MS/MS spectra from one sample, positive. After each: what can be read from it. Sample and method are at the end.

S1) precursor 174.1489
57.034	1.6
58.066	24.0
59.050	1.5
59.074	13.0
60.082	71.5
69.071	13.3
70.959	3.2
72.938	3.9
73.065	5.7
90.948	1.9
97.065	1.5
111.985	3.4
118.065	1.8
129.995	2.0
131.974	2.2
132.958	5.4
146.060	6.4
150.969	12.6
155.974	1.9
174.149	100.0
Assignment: Best ion formula, uncertain: C9H20NO2+. This spectrum alone may not be enough to confirm it. (p = 0.84). Collision energy 27.5.
Chance of each structure for C9H19NO2 [M+H]+: 3-methyl-2-(trimethylammonio)pentanoate, CCC(C)C(C(=O)[O-])[N+](C)(C)C (13%) | [(1S)-1-carboxy-3-methylbutyl]-trimethylazanium, CC(C)CC(C(=O)[O-])[N+](C)(C)C (8%) | other (79%)
Peak assignments: 174.149 = C9H20NO2+ precursor | 73.065 = C4H9O+ (loss of C5H11NO) | 69.071 = C5H9+ (loss of C4H11NO2) | 60.082 = C3H10N+ (loss of C6H10O2) | 58.066 = C3H8N+ (loss of C6H12O2)

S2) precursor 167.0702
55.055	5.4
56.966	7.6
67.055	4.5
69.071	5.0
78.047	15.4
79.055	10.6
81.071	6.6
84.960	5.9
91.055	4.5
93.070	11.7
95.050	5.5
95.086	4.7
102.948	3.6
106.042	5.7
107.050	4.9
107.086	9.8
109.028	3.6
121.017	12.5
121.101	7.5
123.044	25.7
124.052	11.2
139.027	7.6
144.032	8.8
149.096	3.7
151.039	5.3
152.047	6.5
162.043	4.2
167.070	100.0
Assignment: Best ion formula, uncertain: C9H11O3+. This spectrum alone may not be enough to confirm it. (p = 0.81). Collision energy 27.5.
Chance of each structure: 3,4-Dimethoxybenzaldehyde, COc1ccc(C=O)cc1OC as [M+H]+ (6%) | COc1cc(CO)cc(OC)c1O as [M+H-H2O]+ (4%) | other (90%)
Peak assignments: 167.070 = C9H11O3+ precursor | 152.047 = C8H8O3+• | 151.039 = C8H7O3+ (loss of CH4) | 124.052 = C7H8O2+• | 123.044 = C7H7O2+ (loss of C2H4O) | 109.028 = C6H5O2+ (loss of C3H6O) | 107.050 = C7H7O+ (loss of C2H4O2) | 106.042 = C7H6O+• | 95.086 = C7H11+ (loss of C2O3) | 95.050 = C6H7O+ (loss of C3H4O2) | 93.070 = C7H9+ (loss of C2H2O3) | 91.055 = C7H7+ (loss of C2H4O3) | 81.071 = C6H9+ (loss of C3H2O3) | 79.055 = C6H7+ (loss of C3H4O3) | 78.047 = C6H6+• | 69.071 = C5H9+ (loss of C4H2O3) | 67.055 = C5H7+ (loss of C4H4O3) | 55.055 = C4H7+ (loss of C5H4O3)

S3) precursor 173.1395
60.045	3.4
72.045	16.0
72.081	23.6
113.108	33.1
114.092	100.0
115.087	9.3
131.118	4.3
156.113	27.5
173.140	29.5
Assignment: Likely Acetylagmatine, CC(=O)NCCCCNC(=N)N (C7H16N4O, [M+H]+). Likely class: Carboxylic acids and derivatives. (p = 0.81). Collision energy 27.5.
Chance of each structure for C7H16N4O [M+H]+: Acetylagmatine, CC(=O)NCCCCNC(=N)N (81%) | other (19%)
Peak assignments: 173.140 = C7H17N4O+ precursor | 156.113 = C7H14N3O+ (loss of NH3) | 131.118 = C6H15N2O+ (loss of CH2N2) | 115.087 = C5H11N2O+ (loss of C2H6N2) | 114.092 = C6H12NO+ (loss of CH5N3) | 113.108 = C6H13N2+ (loss of CH4N2O) | 72.081 = C4H10N+ (loss of C3H7N3O) | 72.045 = C3H6NO+ (loss of C4H11N3)

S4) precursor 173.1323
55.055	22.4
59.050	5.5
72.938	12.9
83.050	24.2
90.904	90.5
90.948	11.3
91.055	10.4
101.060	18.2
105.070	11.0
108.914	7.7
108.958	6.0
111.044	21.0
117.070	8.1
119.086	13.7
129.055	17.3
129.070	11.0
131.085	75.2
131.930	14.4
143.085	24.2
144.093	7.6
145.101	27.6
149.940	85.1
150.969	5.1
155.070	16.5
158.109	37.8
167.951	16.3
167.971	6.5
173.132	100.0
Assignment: Best ion formula, uncertain: C13H17+. Collision energy 27.5.

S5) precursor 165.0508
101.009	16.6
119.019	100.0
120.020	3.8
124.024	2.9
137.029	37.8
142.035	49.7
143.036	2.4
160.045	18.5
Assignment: Likely magnesium adduct ion: MgC6H9N2O2+. (p = 0.76). Collision energy 27.5.

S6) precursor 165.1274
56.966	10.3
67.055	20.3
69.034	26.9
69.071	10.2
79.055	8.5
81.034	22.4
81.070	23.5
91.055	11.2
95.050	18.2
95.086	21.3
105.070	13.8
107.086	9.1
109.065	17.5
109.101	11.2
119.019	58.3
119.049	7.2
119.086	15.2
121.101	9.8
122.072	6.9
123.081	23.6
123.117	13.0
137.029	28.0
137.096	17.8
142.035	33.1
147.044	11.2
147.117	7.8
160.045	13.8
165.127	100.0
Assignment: Ion formula C11H17O+; adduct and structure open. (p = 1.00). Collision energy 27.5.
Chance of each structure for C11H16O [M+H]+: undeca-2,5,8-trienal, CCC=CCC=CCC=CC=O (17%) | other (83%)
Peak assignments: 165.127 = C11H17O+ precursor | 147.117 = C11H15+ (loss of H2O) | 137.096 = C9H13O+ (loss of C2H4) | 123.117 = C9H15+ (loss of C2H2O) | 123.081 = C8H11O+ (loss of C3H6) | 122.072 = C8H10O+• | 121.101 = C9H13+ (loss of C2H4O) | 119.086 = C9H11+ (loss of C2H6O) | 109.101 = C8H13+ (loss of C3H4O) | 109.065 = C7H9O+ (loss of C4H8) | 107.086 = C8H11+ (loss of C3H6O) | 105.070 = C8H9+ (loss of C3H8O) | 95.086 = C7H11+ (loss of C4H6O) | 95.050 = C6H7O+ (loss of C5H10) | 91.055 = C7H7+ (loss of C4H10O) | 81.070 = C6H9+ (loss of C5H8O) | 81.034 = C5H5O+ (loss of C6H12) | 79.055 = C6H7+ (loss of C5H10O) | 69.071 = C5H9+ (loss of C6H8O) | 69.034 = C4H5O+ (loss of C7H12) | 67.055 = C5H7+ (loss of C6H10O)

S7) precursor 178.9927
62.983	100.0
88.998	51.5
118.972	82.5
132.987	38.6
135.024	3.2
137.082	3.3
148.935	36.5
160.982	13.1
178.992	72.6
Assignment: Precursor loses H2O to 160.982, CH2O2 to 132.987, C2H4O2 to 118.972. Collision energy 27.5.

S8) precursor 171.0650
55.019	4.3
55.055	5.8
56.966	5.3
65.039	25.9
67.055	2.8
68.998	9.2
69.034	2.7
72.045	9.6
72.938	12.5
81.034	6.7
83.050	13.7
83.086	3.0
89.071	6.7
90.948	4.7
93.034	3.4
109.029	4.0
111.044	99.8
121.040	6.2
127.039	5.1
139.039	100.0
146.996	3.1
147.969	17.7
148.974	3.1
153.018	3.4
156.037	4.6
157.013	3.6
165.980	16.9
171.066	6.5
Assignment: Ion C8H11O4+, likely [M+H]+ of C8H10O4; structure open. (p = 0.88). Collision energy 27.5.
Peak assignments: 171.066 = C8H11O4+ precursor | 139.039 = C7H7O3+ (loss of CH4O) | 127.039 = C6H7O3+ (loss of C2H4O) | 111.044 = C6H7O2+ (loss of C2H4O2) | 109.029 = C6H5O2+ (loss of C2H6O2) | 83.050 = C5H7O+ (loss of C3H4O3) | 81.034 = C5H5O+ (loss of C3H6O3) | 68.998 = C3HO2+ (loss of C5H10O2) | 65.039 = C5H5+ (loss of C3H6O4) | 55.055 = C4H7+ (loss of C4H4O4) | 55.019 = C3H3O+ (loss of C5H8O3)

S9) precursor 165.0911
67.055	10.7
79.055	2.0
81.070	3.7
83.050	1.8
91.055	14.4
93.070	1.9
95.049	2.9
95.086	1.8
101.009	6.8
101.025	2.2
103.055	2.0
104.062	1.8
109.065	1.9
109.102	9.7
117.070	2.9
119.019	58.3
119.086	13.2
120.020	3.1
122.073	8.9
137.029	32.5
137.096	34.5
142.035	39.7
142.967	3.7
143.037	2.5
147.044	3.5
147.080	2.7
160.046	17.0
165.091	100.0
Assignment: Ion formula C10H13O2+; adduct and structure open. Collision energy 27.5.

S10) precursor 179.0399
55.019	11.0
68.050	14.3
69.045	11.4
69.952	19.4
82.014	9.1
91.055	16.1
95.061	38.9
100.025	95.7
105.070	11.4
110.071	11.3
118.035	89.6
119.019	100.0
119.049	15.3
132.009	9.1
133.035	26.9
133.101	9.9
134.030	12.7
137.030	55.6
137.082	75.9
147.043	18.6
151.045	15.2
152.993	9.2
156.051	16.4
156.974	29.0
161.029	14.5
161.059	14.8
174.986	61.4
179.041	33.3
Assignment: Precursor loses CO to 151.045, C2H2O to 137.030, CH2O2 to 133.035, C2H4O2 to 119.019. Small ions: 105.070 C8H9+. Collision energy 27.5.

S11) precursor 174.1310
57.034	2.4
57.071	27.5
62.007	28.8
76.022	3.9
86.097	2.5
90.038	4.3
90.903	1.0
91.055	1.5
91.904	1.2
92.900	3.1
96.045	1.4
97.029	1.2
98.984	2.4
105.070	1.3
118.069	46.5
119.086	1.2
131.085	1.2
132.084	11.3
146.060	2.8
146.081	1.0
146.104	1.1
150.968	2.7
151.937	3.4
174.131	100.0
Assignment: Ion C9H20NS+, likely [M+H]+ of C9H19NS; structure open. (p = 0.90). Collision energy 27.5.
Chance of each structure for C9H19NS [M+H]+: N,N-dibutylmethanethioamide, CCCCN(C=S)CCCC (22%) | other (78%)
Peak assignments: 174.131 = C9H20NS+ precursor | 132.084 = C6H14NS+ (loss of C3H6) | 118.069 = C5H12NS+ (loss of C4H8) | 90.038 = C3H8NS+ (loss of C6H12) | 86.097 = C5H12N+ (loss of C4H8S) | 76.022 = C2H6NS+ (loss of C7H14) | 62.007 = CH4NS+ (loss of C8H16) | 57.071 = C4H9+ (loss of C5H11NS)

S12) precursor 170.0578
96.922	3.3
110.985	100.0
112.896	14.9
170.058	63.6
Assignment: Best ion formula, uncertain: C4H13NO4P+. (p = 0.77). Collision energy 27.5.
Peak assignments: 170.058 = C4H13NO4P+ precursor | 110.985 = CH4O4P+ (loss of C3H9N)

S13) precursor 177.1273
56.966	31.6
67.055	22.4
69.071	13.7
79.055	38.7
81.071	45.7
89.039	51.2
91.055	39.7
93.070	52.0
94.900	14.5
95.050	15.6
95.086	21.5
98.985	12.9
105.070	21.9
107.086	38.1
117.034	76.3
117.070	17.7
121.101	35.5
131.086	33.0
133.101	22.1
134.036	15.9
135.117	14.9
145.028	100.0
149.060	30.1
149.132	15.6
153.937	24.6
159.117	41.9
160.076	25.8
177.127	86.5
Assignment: Ion formula C12H17O+; adduct and structure open. (p = 1.00). Collision energy 27.5.
Peak assignments: 177.127 = C12H17O+ precursor | 159.117 = C12H15+ (loss of H2O) | 149.132 = C11H17+ (loss of CO) | 135.117 = C10H15+ (loss of C2H2O) | 133.101 = C10H13+ (loss of C2H4O) | 131.086 = C10H11+ (loss of C2H6O) | 121.101 = C9H13+ (loss of C3H4O) | 117.070 = C9H9+ (loss of C3H8O) | 107.086 = C8H11+ (loss of C4H6O) | 105.070 = C8H9+ (loss of C4H8O) | 95.086 = C7H11+ (loss of C5H6O) | 95.050 = C6H7O+ (loss of C6H10) | 93.070 = C7H9+ (loss of C5H8O) | 91.055 = C7H7+ (loss of C5H10O) | 89.039 = C7H5+ (loss of C5H12O) | 81.071 = C6H9+ (loss of C6H8O) | 79.055 = C6H7+ (loss of C6H10O) | 69.071 = C5H9+ (loss of C7H8O) | 67.055 = C5H7+ (loss of C7H10O)

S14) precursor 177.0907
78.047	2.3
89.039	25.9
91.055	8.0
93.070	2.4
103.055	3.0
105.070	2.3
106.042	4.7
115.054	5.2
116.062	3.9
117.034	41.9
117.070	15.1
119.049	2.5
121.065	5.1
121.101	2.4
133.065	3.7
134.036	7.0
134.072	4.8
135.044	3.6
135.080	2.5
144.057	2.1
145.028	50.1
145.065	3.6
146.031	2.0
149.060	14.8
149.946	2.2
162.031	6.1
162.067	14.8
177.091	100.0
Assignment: Ion formula C11H13O2+; adduct and structure open. (p = 1.00). Collision energy 27.5.
Chance of each structure for C11H14O3 [M+H-H2O]+: Methoxyeugenol, C=CCc1cc(OC)c(O)c(OC)c1 (11%) | other (89%)
Peak assignments: 177.091 = C11H13O2+ precursor | 162.067 = C10H10O2+• | 149.060 = C9H9O2+ (loss of C2H4) | 145.065 = C10H9O+ (loss of CH4O) | 135.080 = C9H11O+ (loss of C2H2O) | 135.044 = C8H7O2+ (loss of C3H6) | 134.036 = C8H6O2+• | 133.065 = C9H9O+ (loss of C2H4O) | 121.101 = C9H13+ (loss of C2O2) | 121.065 = C8H9O+ (loss of C3H4O) | 119.049 = C8H7O+ (loss of C3H6O) | 117.070 = C9H9+ (loss of C2H4O2) | 117.034 = C8H5O+ (loss of C3H8O) | 115.054 = C9H7+ (loss of C2H6O2) | 105.070 = C8H9+ (loss of C3H4O2) | 103.055 = C8H7+ (loss of C3H6O2) | 93.070 = C7H9+ (loss of C4H4O2) | 91.055 = C7H7+ (loss of C4H6O2) | 89.039 = C7H5+ (loss of C4H8O2)

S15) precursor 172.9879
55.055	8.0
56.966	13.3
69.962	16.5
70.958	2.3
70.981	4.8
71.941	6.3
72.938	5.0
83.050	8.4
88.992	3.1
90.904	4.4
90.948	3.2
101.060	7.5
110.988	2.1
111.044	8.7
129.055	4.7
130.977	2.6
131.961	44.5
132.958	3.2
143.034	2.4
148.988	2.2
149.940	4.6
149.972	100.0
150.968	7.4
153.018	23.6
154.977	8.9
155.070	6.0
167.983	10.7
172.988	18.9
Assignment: Likely inorganic or metal-containing ion. (p = 0.80). Collision energy 27.5.
